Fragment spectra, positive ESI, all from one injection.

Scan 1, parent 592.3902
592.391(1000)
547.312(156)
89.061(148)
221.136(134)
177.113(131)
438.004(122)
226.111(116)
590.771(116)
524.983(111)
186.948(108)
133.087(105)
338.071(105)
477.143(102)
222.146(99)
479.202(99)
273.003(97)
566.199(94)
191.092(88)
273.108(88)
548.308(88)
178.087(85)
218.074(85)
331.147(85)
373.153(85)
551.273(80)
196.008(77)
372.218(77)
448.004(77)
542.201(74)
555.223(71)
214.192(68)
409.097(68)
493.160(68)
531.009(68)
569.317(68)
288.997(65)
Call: Best ion formula, uncertain: C26H58NO13+. A better scan would help confirm this. Retention 2.9 min.

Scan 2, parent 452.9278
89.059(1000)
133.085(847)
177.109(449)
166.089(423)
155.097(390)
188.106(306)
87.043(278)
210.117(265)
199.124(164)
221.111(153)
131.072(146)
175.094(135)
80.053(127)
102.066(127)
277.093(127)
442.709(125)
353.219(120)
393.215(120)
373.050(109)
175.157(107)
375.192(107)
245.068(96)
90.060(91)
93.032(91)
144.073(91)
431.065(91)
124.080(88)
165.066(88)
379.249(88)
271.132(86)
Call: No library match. Formula: undetermined. Fragments with one fitting formula: 89.059 C4H9O2+, 87.043 C4H7O2+. Retention 3.6 min.

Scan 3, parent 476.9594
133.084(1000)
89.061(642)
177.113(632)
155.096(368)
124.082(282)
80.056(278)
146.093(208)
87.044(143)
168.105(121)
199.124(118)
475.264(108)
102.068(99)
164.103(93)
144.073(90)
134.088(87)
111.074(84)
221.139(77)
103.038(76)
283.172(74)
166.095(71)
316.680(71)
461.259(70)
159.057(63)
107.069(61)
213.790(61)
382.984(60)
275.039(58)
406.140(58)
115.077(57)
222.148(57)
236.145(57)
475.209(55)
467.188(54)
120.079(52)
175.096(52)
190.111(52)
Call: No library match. Formula: undetermined. Fragments with one fitting formula: 107.069 C4H11O3+, 103.038 C4H7O3+, 87.044 C4H7O2+. Retention 3.7 min.

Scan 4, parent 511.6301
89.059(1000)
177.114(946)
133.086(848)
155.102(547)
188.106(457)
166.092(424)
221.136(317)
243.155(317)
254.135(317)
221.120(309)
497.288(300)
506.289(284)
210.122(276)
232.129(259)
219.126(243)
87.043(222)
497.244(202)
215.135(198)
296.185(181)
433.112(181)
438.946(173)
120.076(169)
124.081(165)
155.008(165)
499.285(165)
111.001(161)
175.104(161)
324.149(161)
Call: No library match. Formula: undetermined. Fragments with one fitting formula: 133.086 C6H13O3+, 89.059 C4H9O2+. Retention 3.7 min.

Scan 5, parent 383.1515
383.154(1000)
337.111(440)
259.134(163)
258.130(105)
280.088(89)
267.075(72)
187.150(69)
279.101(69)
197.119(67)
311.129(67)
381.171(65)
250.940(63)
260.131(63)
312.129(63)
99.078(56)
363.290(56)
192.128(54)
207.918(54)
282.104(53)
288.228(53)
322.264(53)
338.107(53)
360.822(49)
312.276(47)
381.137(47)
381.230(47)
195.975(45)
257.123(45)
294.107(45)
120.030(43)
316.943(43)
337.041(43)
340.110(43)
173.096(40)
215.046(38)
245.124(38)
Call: Peaks explained: 337.111 C20H18ClN2O+, 280.088 C18H15ClN+. Ion C22H24ClN2O2+, likely [M+H]+ of C22H23ClN2O2; structure open. Retention 4.4 min.

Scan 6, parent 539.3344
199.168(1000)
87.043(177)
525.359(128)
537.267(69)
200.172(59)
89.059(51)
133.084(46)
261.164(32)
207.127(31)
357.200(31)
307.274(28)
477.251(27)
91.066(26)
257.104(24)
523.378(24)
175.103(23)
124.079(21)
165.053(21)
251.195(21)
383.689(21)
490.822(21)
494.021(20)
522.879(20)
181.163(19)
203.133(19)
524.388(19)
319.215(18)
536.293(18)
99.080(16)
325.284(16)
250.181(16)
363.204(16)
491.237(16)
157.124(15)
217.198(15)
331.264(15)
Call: Peaks explained: 199.168 C12H23O2+, 87.043 C4H7O2+. Best ion formula, uncertain: C31H48NaO6+. Retention 5.6 min.

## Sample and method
Organism: Homo sapiens
Acquired on: maXis
Study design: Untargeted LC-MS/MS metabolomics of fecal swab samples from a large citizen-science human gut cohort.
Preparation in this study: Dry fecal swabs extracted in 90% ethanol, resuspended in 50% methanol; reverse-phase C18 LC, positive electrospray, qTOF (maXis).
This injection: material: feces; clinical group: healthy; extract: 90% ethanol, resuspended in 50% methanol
Project: AmericanGut3K dataset
Keywords: Fecal
